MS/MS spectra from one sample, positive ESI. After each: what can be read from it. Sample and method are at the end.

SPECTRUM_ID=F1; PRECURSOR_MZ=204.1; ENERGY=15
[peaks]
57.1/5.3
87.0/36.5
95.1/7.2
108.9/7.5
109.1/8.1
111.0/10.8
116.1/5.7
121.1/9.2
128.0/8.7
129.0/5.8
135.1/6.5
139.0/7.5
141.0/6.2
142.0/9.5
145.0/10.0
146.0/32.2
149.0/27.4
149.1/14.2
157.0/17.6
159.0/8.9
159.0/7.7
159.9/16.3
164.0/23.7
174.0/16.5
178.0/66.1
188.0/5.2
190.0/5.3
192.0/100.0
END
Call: Ion formula probably C9H18NO4+. This spectrum alone may not be enough to confirm it.

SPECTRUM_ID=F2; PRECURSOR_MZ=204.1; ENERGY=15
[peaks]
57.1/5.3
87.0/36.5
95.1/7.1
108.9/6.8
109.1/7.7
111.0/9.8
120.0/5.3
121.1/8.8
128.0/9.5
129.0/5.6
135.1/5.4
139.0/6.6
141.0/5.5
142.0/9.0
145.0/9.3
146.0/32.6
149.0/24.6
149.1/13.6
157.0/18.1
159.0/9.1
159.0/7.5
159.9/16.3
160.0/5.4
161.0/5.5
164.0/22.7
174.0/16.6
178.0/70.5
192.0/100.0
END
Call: Ion formula probably C9H18NO4+. This spectrum alone may not be enough to confirm it.

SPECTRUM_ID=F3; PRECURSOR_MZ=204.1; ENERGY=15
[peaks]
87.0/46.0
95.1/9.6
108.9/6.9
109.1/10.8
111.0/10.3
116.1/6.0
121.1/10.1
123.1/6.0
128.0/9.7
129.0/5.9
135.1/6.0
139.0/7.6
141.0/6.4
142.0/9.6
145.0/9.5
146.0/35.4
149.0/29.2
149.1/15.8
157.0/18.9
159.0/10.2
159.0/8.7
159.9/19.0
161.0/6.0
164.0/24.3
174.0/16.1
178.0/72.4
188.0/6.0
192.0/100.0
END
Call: Ion formula probably C9H18NO4+. This spectrum alone may not be enough to confirm it.

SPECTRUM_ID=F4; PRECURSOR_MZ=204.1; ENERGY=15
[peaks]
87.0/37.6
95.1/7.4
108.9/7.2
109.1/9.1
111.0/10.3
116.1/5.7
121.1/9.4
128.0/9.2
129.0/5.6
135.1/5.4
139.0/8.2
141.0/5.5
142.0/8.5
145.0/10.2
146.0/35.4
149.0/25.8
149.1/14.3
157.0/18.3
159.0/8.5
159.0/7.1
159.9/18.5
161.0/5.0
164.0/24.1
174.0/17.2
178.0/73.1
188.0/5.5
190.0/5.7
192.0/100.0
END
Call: Ion formula probably C9H18NO4+. This spectrum alone may not be enough to confirm it.

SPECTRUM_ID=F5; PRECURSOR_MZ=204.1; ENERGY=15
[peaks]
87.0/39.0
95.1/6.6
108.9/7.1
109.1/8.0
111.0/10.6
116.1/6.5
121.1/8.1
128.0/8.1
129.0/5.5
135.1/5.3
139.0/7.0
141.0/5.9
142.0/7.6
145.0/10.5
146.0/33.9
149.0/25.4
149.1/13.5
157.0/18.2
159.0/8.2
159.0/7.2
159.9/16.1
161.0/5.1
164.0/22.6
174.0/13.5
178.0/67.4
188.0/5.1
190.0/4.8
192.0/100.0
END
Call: Ion formula probably C9H18NO4+. This spectrum alone may not be enough to confirm it.

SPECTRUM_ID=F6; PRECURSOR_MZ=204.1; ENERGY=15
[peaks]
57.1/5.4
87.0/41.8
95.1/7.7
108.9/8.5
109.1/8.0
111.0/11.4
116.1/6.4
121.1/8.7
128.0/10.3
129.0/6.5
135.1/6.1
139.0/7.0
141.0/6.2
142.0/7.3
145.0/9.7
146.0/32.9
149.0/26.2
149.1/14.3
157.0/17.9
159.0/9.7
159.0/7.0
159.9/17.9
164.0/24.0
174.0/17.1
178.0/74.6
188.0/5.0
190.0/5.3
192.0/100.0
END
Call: Ion formula probably C9H18NO4+. This spectrum alone may not be enough to confirm it.

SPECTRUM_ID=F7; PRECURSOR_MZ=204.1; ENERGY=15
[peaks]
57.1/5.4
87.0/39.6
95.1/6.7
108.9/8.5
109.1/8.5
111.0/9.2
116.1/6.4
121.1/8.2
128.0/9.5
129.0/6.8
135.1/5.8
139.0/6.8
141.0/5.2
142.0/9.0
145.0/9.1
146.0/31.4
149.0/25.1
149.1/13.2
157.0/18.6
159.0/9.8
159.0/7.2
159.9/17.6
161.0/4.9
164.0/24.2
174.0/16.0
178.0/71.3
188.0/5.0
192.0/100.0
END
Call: Ion formula probably C9H18NO4+. This spectrum alone may not be enough to confirm it.

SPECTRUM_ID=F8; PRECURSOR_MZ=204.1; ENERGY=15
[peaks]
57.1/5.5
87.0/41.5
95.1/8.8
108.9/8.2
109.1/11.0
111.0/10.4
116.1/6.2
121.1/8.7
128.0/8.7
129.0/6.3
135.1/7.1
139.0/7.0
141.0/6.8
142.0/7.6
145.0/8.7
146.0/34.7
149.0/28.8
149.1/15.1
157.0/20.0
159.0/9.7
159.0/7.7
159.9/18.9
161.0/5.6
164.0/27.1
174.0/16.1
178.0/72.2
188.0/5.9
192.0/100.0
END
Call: Ion formula probably C9H18NO4+. This spectrum alone may not be enough to confirm it.

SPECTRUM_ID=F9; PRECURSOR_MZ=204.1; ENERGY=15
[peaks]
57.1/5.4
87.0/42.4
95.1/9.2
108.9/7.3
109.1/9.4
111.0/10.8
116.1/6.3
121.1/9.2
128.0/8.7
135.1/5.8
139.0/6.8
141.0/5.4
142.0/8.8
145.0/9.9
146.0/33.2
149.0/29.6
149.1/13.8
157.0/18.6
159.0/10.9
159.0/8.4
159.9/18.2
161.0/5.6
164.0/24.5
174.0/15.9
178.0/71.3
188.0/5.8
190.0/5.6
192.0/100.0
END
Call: Ion formula probably C9H18NO4+. This spectrum alone may not be enough to confirm it.

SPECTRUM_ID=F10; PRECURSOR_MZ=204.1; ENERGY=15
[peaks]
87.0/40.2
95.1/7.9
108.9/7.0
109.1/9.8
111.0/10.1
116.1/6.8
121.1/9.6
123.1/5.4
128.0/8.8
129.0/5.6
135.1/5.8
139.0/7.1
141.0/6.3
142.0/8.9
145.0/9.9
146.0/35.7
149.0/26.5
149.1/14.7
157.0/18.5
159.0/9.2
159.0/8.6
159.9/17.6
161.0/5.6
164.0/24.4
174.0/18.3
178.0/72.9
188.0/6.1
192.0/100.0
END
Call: Ion formula probably C9H18NO4+. This spectrum alone may not be enough to confirm it.

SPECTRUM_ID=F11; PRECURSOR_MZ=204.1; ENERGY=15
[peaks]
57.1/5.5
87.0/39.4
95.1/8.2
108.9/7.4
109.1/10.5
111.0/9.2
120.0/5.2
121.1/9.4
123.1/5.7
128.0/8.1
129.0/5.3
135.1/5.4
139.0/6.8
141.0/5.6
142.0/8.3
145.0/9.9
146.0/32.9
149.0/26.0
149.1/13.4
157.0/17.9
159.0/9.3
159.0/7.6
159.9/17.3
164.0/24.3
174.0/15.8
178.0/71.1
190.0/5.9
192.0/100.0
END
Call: Ion formula probably C9H18NO4+. This spectrum alone may not be enough to confirm it.

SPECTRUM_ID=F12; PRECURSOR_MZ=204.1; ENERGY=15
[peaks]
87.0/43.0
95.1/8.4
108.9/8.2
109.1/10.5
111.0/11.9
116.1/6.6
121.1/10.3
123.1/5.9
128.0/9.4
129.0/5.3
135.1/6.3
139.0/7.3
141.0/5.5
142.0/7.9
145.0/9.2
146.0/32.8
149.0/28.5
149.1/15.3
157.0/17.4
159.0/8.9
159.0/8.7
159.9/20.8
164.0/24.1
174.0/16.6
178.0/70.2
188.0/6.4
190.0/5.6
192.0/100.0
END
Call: Ion formula probably C9H18NO4+. This spectrum alone may not be enough to confirm it.

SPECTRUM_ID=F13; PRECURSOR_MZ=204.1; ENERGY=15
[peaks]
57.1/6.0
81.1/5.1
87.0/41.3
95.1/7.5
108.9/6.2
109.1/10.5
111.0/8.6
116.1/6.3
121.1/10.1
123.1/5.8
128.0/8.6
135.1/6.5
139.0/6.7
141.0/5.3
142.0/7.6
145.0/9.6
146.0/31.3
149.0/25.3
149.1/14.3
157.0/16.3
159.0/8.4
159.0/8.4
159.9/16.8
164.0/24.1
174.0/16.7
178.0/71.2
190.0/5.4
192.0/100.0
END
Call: Ion formula probably C9H18NO4+. This spectrum alone may not be enough to confirm it.

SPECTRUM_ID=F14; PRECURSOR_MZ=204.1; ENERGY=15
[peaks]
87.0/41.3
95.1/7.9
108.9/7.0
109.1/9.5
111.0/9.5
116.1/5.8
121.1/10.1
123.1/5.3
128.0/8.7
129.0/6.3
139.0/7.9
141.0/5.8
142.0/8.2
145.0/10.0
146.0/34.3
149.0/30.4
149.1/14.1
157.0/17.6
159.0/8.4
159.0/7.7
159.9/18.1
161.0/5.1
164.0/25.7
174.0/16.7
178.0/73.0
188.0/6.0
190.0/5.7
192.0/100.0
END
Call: Ion formula probably C9H18NO4+. This spectrum alone may not be enough to confirm it. The spectrum may be mixed.

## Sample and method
Study organism: Reticulitermes speratus
This injection: organism: Reticulitermes speratus; isolate: KF_MT548; tissue: King food
Study: Detection of ALC in royal food
